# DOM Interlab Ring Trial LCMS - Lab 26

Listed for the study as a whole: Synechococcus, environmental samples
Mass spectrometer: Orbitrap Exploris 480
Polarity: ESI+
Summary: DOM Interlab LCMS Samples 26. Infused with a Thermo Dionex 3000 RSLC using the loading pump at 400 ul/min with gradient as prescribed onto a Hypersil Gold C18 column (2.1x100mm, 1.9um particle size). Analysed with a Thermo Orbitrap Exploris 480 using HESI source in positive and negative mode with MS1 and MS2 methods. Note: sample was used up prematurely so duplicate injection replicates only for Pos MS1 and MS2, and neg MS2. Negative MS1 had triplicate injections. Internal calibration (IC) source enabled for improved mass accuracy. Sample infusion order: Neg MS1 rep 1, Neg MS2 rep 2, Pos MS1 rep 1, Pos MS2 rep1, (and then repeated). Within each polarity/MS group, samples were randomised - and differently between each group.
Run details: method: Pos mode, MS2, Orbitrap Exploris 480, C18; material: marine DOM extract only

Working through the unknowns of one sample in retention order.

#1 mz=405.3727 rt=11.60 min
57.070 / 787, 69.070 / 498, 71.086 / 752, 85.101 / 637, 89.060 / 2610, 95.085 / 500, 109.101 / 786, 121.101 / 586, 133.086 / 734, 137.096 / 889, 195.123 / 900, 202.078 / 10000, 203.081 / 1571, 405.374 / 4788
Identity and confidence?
Ion formula probably C27H49O2+.

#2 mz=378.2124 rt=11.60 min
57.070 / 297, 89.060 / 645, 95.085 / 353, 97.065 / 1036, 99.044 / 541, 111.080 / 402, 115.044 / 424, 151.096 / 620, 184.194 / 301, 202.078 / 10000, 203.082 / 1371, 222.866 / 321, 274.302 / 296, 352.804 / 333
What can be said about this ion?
Ion formula probably C17H32NO8+.
Structure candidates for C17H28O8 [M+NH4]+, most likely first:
C(OCC(COCC1CO1)(COCC1CO1)COCC1CO1)C1CO1 0.18
none of these 0.82
Peak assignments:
151.096 C6H15O4+
111.080 C7H11O+
99.044 C5H7O2+
97.065 C6H9O+
89.060 C4H9O2+

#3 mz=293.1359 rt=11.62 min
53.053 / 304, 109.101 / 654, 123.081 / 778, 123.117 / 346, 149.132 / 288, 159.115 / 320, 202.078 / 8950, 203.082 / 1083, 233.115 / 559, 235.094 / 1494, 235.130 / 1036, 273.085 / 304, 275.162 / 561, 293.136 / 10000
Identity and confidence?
Ion formula probably C14H22NaO5+. The call may need more than this one scan.
